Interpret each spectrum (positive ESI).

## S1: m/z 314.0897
#1 x 69.031 | height 7
#2 x 71.048 | height 17 | label C4H7O+
#3 x 97.028 | height 53 | label C5H5O2+
#4 x 99.999 | height 9
#5 x 114.859 | height 7
#6 x 114.966 | height 8
#7 x 136.062 | height 100 | label C5H6N5+ loss of C6H10O4S
#8 x 137.059 | height 11 | label C8H9O2+ loss of C3H7N5O2S
#9 x 139.061 | height 9 | label C5H7N4O+ loss of C6H9NO3S
#10 x 148.067 | height 8
#11 x 176.005 | height 10
#12 x 178.061 | height 9 | label C8H8N3O2+ loss of C3H8N2O2S
#13 x 178.075 | height 9
#14 x 179.046 | height 10
#15 x 198.014 | height 8
#16 x 227.014 | height 7
#17 x 278.069 | height 7 | label C11H12N5O2S+ loss of 2 H2O
#18 x 314.090 | height 17 | label C11H16N5O4S+ precursor
Call: Tentatively 5'-Deoxy-5'-(methylsulfinyl)adenosine, C[S+]([O-])CC1OC(n2cnc3c(N)ncnc32)C(O)C1O or a related isomer (C11H15N5O4S, [M+H]+). RT = 132 s.
Candidates for C11H15N5O4S [M+H]+, with the chance of each: 5'-Deoxy-5'-(methylsulfinyl)adenosine, C[S+]([O-])CC1OC(n2cnc3c(N)ncnc32)C(O)C1O (0.21); CSC1(n2cnc3c(N)ncnc32)OC(CO)C(O)C1O (0.04); COC1C(COS)OC(n2cnc3c(N)ncnc32)C1O (0.03); Nc1ncnc2c1ncn2C1OC(CO)C(O)C1OCS (0.03); none of these (0.69)

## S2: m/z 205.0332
#1 x 45.034 | height 64 | label C2H5O+ loss of C5H4O6
#2 x 47.013 | height 10 | label CH3O2+ loss of C6H6O5
#3 x 54.948 | height 7
#4 x 55.018 | height 100 | label C3H3O+ loss of C4H6O6
#5 x 55.053 | height 9 | label C4H7+ loss of C3H2O7
#6 x 57.048 | height 11
#7 x 59.017 | height 18
#8 x 60.020 | height 8
#9 x 61.029 | height 8 | label C2H5O2+ loss of C5H4O5
#10 x 73.029 | height 15
#11 x 83.013 | height 22 | label C4H3O2+ loss of C3H6O5
#12 x 101.065 | height 11
#13 x 142.085 | height 9
#14 x 145.012 | height 25
#15 x 146.079 | height 13
#16 x 153.006 | height 11
#17 x 159.027 | height 8
#18 x 162.992 | height 12
Call: Ion formula probably C7H9O7+. RT = 133 s

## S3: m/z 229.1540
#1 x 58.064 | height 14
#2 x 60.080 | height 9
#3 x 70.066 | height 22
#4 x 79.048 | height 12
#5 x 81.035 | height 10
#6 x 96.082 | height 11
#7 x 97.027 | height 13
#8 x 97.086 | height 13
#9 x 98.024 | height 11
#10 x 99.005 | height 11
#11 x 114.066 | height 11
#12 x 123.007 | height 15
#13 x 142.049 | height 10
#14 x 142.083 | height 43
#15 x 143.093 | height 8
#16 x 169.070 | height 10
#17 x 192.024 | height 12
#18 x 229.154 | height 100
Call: Composition C11H21N2O3+; not identified further. A better scan would help confirm this. RT = 133 s

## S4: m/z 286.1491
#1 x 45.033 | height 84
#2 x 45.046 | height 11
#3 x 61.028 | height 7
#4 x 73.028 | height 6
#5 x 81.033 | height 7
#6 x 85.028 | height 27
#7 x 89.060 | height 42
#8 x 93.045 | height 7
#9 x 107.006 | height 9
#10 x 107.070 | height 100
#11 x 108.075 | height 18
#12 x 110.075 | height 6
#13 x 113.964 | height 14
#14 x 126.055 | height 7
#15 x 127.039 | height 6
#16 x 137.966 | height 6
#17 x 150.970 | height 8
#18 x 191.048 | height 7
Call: Fragments with one fitting formula: 127.039 C6H7O3+, 126.055 C6H8NO2+, 107.070 C4H11O3+, 93.045 C5H5N2+, 89.060 C4H9O2+, 85.028 C4H5O2+, 73.028 C3H5O2+, 61.028 C2H5O2+, 45.033 C2H5O+. Possible markers: 89.060 (polyethylene glycol unit). Tentative formulas, best first: C10H24NO8+ (score 0.36, explains 61%). RT = 133 s

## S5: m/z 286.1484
#1 x 45.033 | height 69 | label C2H5O+
#2 x 58.065 | height 8
#3 x 69.033 | height 13 | label C4H5O+
#4 x 74.032 | height 7
#5 x 85.027 | height 10
#6 x 89.060 | height 16 | label C4H9O2+ loss of C6H15NO6
#7 x 97.028 | height 6 | label C5H5O2+ loss of C5H19NO6
#8 x 107.070 | height 100 | label C4H11O3+ loss of C6H13NO5
#9 x 107.092 | height 9
#10 x 108.075 | height 8
#11 x 111.007 | height 8 | label C5H3O3+ loss of C5H21NO5
#12 x 124.942 | height 6
#13 x 144.025 | height 6
#14 x 167.034 | height 6
#15 x 189.007 | height 7
#16 x 207.055 | height 6
#17 x 250.070 | height 8
#18 x 268.083 | height 7
Call: Ion formula probably C10H24NO8+. RT = 134 s

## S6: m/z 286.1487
#1 x 45.034 | height 24 | label C2H5O+
#2 x 63.043 | height 8 | label C2H7O2+
#3 x 69.032 | height 5
#4 x 81.033 | height 6 | label C5H5O+
#5 x 83.011 | height 5
#6 x 85.027 | height 15 | label C4H5O2+
#7 x 89.060 | height 28 | label C4H9O2+ loss of C6H15NO6
#8 x 99.042 | height 7
#9 x 107.069 | height 100 | label C4H11O3+ loss of C6H13NO5
#10 x 108.072 | height 9
#11 x 109.028 | height 8 | label C6H5O2+ loss of C4H19NO6
#12 x 109.074 | height 7
#13 x 113.964 | height 5
#14 x 127.982 | height 6
#15 x 150.970 | height 6
#16 x 161.029 | height 6
#17 x 168.057 | height 6
#18 x 240.102 | height 5
Call: Ion formula probably C10H24NO8+. RT = 134 s

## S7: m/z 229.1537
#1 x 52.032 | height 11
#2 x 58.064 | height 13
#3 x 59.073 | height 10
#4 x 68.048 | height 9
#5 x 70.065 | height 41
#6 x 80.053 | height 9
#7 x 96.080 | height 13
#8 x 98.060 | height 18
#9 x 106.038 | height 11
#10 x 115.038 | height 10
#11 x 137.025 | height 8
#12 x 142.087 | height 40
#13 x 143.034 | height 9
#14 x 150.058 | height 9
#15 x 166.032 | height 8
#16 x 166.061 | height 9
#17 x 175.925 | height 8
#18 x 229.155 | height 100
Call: Ion C11H21N2O3+, likely [M+H]+ of C11H20N2O3; structure open. RT = 139 s

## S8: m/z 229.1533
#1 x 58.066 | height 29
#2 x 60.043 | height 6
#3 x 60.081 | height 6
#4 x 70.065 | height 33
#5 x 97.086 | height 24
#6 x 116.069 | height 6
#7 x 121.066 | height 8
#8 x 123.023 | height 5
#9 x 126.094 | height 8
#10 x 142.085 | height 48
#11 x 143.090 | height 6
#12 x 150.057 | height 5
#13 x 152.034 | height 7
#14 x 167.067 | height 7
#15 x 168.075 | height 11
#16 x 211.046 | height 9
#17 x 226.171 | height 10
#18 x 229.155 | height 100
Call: Ion formula probably C11H21N2O3+. RT = 140 s

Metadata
Organism or sample type: Nepenthes x ventrata
MS platform: Bruker Daltonics maXis series
Sample: treatment: untreated (no prey); extract: polar (methanol buffer); material: leaf blade; method: concentrated injection, positive mode; time: 72 h
Title: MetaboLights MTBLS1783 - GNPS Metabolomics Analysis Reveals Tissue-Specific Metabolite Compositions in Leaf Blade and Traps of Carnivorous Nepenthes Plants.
